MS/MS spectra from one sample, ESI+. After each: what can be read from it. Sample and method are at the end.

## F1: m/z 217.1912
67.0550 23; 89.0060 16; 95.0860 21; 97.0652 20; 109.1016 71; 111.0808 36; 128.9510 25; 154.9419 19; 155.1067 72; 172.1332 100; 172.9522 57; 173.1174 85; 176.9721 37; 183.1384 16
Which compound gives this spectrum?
Best ion formula, uncertain: C11H25N2O2+. Some main peaks are unassigned, so the spectrum may be mixed. Elutes at 139 s.

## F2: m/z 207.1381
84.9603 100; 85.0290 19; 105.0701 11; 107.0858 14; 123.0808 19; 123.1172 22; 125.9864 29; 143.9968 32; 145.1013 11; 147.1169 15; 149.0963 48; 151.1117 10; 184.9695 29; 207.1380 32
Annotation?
The ion is C13H19O2+. Some main peaks are unassigned, so the spectrum may be mixed. Elutes at 138 s.

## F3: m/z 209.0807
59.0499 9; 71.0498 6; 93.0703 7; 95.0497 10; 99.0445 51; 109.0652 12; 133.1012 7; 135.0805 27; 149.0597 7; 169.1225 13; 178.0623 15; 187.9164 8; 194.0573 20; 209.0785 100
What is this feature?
Neutral losses: C2H4O2 to 149.0597, C2H2O3 to 135.0805. Small ions: 135.0805 C9H11O+, 133.1012 C10H13+, 109.0652 C7H9O+, 99.0445 C5H7O2+, 95.0497 C6H7O+, 93.0703 C7H9+, 71.0498 C4H7O+. No formula scored well. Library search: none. Elutes at 133 s.

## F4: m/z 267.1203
93.0704 8 C7H9+ (loss of C5H11NaO5); 99.0445 8 C5H7O2+ (loss of C7H13NaO3); 107.0860 7 C8H11+ (loss of C4H9NaO5); 111.0809 6 C7H11O+ (loss of C5H9NaO4); 121.1015 8 C9H13+ (loss of C3H7NaO5); 123.0804 8 C8H11O+ (loss of C4H9NaO4); 141.0910 7 C8H13O2+ (loss of C4H7NaO3); 167.1069 12 C10H15O2+ (loss of C2H5NaO3); 189.1275 6; 191.1073 10 C12H15O2+ (loss of H5NaO3); 209.1171 19 C12H17O3+ (loss of H3NaO2); 235.0914 6; 249.1484 15; 267.1203 100 C12H20NaO5+ (precursor)
Identity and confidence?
Likely formula C12H20O5 ([M+Na]+, ion C12H20NaO5+). This scan alone may not settle the call. (p = 0.70). Elutes at 140 s.

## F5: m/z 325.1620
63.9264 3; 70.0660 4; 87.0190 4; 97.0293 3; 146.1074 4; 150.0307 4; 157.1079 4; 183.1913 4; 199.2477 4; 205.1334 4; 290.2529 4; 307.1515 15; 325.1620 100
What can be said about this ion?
Neutral losses: H2O to 307.1515. Small ions: 150.0307 C6H4N3O2+. No formula scored well. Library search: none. Elutes at 141 s.

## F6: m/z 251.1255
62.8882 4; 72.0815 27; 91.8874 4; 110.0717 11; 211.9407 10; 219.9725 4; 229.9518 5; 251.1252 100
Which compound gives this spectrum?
Best ion formula, uncertain: C12H20NaO4+. This scan alone may not settle the call. Elutes at 139 s.

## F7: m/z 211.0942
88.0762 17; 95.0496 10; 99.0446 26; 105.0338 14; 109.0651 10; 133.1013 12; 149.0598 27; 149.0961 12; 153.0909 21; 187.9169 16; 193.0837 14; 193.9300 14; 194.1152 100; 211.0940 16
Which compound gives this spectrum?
Likely formula C9H16O4 ([M+Na]+, ion C9H16NaO4+). Some main peaks are unassigned, so the spectrum may be mixed. Elutes at 148 s.

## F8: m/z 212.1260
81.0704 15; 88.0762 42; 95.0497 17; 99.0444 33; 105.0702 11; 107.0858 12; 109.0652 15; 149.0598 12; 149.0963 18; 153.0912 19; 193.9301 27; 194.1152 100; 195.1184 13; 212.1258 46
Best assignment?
Neutral losses: H2O to 194.1152. Small ions: 88.0762 C4H10NO+. Candidate ion formulas, none certain: C9H19NNaO3+ (score 0.11, explains 66%). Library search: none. Elutes at 140 s.

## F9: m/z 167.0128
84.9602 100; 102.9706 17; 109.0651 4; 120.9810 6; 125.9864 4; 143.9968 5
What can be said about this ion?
Reads as inorganic or metal-containing ion. (p = 0.80). Elutes at 149 s.

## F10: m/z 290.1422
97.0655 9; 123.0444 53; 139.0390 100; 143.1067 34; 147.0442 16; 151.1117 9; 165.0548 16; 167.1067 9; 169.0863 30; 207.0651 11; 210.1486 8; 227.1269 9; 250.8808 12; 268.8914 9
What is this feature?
Candidate ion formulas, none certain: C13H24NO4S+ (score 0.67, explains 60%). If right, neutral C13H23NO4S, [M+H]+. If C13H24NO4S+: fragments: 210.1486 C12H20NO2+, 169.0863 C9H13O3+, 167.1067 C10H15O2+, 151.1117 C10H15O+, 147.0442 C9H7O2+, 143.1067 C8H15O2+, 139.0390 C7H7O3+, 123.0444 C7H7O2+, 97.0655 C6H9O+. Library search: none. Elutes at 144 s.

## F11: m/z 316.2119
62.0608 5 C2H8NO+; 72.0815 3; 81.0705 4; 102.0918 100 C5H12NO+; 103.0950 6; 115.0393 3; 123.1170 22 C9H15+ (loss of C7H15NO5); 128.1070 4 C7H14NO+ (loss of C9H16O4); 159.1128 16; 187.1078 4; 316.2117 42 C16H30NO5+ (precursor)
Annotation?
Best ion formula, uncertain: C16H30NO5+. This scan alone may not settle the call. (p = 0.75). Elutes at 128 s.

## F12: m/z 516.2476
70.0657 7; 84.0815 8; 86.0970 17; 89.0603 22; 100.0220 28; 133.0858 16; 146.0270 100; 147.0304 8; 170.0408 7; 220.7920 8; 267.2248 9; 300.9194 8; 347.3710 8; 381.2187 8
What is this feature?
Small ions: 89.0603 C4H9O2+, 86.0970 C5H12N+, 70.0657 C4H8N+. No formula scored well. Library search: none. Elutes at 148 s.

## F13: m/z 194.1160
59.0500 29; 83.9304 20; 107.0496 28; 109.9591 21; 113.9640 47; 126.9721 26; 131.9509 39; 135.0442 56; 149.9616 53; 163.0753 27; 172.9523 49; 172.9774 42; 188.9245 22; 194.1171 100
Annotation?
Reads as inorganic or metal-containing ion. This scan alone may not settle the call. (p = 0.78). Elutes at 130 s.

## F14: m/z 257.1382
57.0343 7 C3H5O+; 75.0447 5 C3H7O2+ (loss of C10H14O3); 91.8881 5; 105.0703 18 C8H9+ (loss of C5H12O5); 133.0649 64 C9H9O+ (loss of C4H12O4); 134.0681 8; 137.0597 100 C8H9O2+ (loss of C5H12O3); 138.0630 5; 163.0754 6 C10H11O2+ (loss of C3H10O3); 165.0911 45 C10H13O2+ (loss of C3H8O3); 175.0748 4; 183.1019 4 C10H15O3+ (loss of C3H6O2); 239.1264 4; 257.1357 5
What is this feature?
[M+H]+ of C13H20O5; best candidate, uncertain: 2-[4-(3-Hydroxypropyl)-2-methoxyphenoxy]-1,3-propanediol, COc1cc(CCCO)ccc1OC(CO)CO. Class: Phenol ethers. (p = 0.64). Elutes at 135 s.
Possible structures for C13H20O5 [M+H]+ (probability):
2-[4-(3-Hydroxypropyl)-2-methoxyphenoxy]-1,3-propanediol, COc1cc(CCCO)ccc1OC(CO)CO, p=0.64
other, p=0.36

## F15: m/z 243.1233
74.0971 100; 95.0497 20 C6H7O+ (loss of C6H12O4); 99.0446 43 C5H7O2+ (loss of C7H12O3); 101.0601 36 C5H9O2+ (loss of C7H10O3); 109.0651 21 C7H9O+ (loss of C5H10O4); 109.1015 16 C8H13+ (loss of C4H6O5); 119.0857 18 C9H11+ (loss of C3H8O5); 121.1013 20 C9H13+ (loss of C3H6O5); 123.0806 31 C8H11O+ (loss of C4H8O4); 125.0961 22 C8H13O+ (loss of C4H6O4); 127.0757 16 C7H11O2+ (loss of C5H8O3); 143.1067 33 C8H15O2+ (loss of C4H4O3); 149.0960 83 C10H13O+ (loss of C2H6O4); 207.1381 85
Annotation?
Best ion formula, uncertain: C12H19O5+. (p = 0.74). Elutes at 147 s.

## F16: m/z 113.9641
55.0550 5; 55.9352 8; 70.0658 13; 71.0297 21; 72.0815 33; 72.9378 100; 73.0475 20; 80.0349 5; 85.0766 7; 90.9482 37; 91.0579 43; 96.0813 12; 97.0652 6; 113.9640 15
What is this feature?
Reads as iron adduct ion (FeC2H4NO+). (p = 0.97). Elutes at 132 s.

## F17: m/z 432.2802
87.0446 5 C4H7O2+; 89.0602 100 C4H9O2+; 90.0635 5; 133.0860 59 C6H13O3+; 134.0892 5; 177.1120 14 C8H17O4+; 415.2533 8
What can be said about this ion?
[M+NH4]+ of C18H38O10, probably Nonaethylene glycol, OCCOCCOCCOCCOCCOCCOCCOCCOCCO. Class: Organooxygen compounds. (p = 0.88). Elutes at 150 s.
Possible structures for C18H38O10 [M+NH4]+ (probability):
Nonaethylene glycol, OCCOCCOCCOCCOCCOCCOCCOCCOCCO, p=0.88
other, p=0.12

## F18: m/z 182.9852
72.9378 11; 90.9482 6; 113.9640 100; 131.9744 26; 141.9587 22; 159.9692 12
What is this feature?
Reads as inorganic or metal-containing ion. (p = 0.80). Elutes at 143 s.

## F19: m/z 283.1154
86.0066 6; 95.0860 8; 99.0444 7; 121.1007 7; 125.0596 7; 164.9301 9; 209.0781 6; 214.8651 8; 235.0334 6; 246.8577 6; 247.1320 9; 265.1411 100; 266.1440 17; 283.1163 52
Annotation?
The ion is C12H20NaO6+. This ion alone may not settle the call. Elutes at 146 s.

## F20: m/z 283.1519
89.0602 2 C4H9O2+ (loss of C9H15NaO3); 99.0446 2 C5H7O2+ (loss of C8H17NaO3); 111.0806 2 C7H11O+ (loss of C6H13NaO4); 159.1163 2; 164.9201 2; 164.9303 3; 183.1019 2 C10H15O3+ (loss of C3H9NaO2); 246.8667 2; 246.9974 2; 247.1325 2; 265.1410 21 C13H22NaO4+ (loss of H2O); 265.1539 3; 266.1442 2; 283.1513 100 C13H24NaO5+ (precursor)
Annotation?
Likely formula C13H24O5 ([M+Na]+, ion C13H24NaO5+). This scan alone may not settle the call. (p = 0.78). Elutes at 149 s.

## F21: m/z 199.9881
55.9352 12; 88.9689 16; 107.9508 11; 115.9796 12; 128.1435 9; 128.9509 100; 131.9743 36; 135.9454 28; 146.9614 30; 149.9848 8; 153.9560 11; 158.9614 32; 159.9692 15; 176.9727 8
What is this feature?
Reads as inorganic or metal-containing ion. (p = 0.80). Elutes at 141 s.

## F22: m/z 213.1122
88.0761 10; 107.0495 34 C7H7O+ (loss of C4H10O3); 107.0861 4; 108.0530 3; 127.1119 4 C8H15O+ (loss of C3H2O3); 135.0805 18 C9H11O+ (loss of C2H6O3); 155.1071 4; 163.0754 37 C10H11O2+ (loss of CH6O2); 164.0788 4; 167.0703 100 C9H11O3+ (loss of C2H6O); 168.0737 12; 195.1016 16 C11H15O3+ (loss of H2O); 196.1052 4; 213.1125 5 C11H17O4+ (precursor)
Identity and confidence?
[M+H]+ of C11H16O4; best candidate, uncertain: 4-(3-hydroxypropyl)-2,6-dimethoxyphenol, COc1cc(CCCO)cc(OC)c1O. Class: Phenols. (p = 0.67). Elutes at 130 s.
Possible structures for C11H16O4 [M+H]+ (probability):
4-(3-hydroxypropyl)-2,6-dimethoxyphenol, COc1cc(CCCO)cc(OC)c1O, p=0.67
other, p=0.33

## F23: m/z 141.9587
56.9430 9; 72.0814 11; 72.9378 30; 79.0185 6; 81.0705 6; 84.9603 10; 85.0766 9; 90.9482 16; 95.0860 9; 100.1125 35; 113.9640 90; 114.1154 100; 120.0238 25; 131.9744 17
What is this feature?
Reads as inorganic or metal-containing ion. (p = 0.80). Elutes at 145 s.

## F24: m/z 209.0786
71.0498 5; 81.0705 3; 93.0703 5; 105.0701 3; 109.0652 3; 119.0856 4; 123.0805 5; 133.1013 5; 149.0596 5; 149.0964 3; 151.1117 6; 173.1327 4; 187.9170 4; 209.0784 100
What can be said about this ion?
Small ions: 123.0805 C8H11O+, 109.0652 C7H9O+, 93.0703 C7H9+, 81.0705 C6H9+, 71.0498 C4H7O+. No formula scored well. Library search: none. Elutes at 145 s.

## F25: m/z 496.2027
70.0659 6; 84.0813 6; 91.8873 14; 129.1027 5; 153.0546 9 C8H9O3+; 185.0809 100 C9H13O4+; 186.0842 14; 221.0259 5; 307.8302 5; 329.6771 5; 342.4258 6; 415.9905 6; 439.0380 6; 482.2669 5
Annotation?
Likely formula C20H30O13 ([M+NH4]+, ion C20H34NO13+). (p = 0.82). Elutes at 129 s.

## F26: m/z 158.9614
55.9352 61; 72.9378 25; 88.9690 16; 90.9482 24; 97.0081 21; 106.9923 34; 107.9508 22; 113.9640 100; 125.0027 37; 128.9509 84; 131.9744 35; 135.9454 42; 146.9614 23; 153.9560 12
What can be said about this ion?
Reads as inorganic or metal-containing ion. (p = 0.80). Elutes at 143 s.

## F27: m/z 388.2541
70.0658 7; 87.0446 4; 89.0603 100 C4H9O2+; 90.0635 4; 133.0860 68 C6H13O3+; 134.0895 5; 177.1122 19 C8H17O4+; 283.1754 3; 371.2274 18; 372.2310 3
Which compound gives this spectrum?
[M+NH4]+ of C16H34O9, probably Octaethylene glycol, OCCOCCOCCOCCOCCOCCOCCOCCO. Class: Organooxygen compounds. (p = 0.89). Elutes at 143 s.
Possible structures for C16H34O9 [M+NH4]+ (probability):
Octaethylene glycol, OCCOCCOCCOCCOCCOCCOCCOCCO, p=0.89
other, p=0.11

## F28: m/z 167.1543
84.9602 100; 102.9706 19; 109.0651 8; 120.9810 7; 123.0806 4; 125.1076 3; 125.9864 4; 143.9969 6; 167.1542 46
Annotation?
Best ion formula, uncertain: C10H19N2+. This ion alone may not settle the call. Some main peaks are unassigned, so the spectrum may be mixed. Elutes at 147 s.

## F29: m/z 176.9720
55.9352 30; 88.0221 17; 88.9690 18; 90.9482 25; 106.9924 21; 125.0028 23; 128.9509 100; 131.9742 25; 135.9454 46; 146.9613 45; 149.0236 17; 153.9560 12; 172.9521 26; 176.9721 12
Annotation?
Reads as inorganic or metal-containing ion. (p = 0.80). Elutes at 141 s.

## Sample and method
Source: Homo sapiens
MS platform: Q Exactive
Study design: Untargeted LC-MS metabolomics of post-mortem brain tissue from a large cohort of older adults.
Material: brain tissue
Data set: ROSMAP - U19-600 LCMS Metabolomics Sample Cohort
Keywords: brain
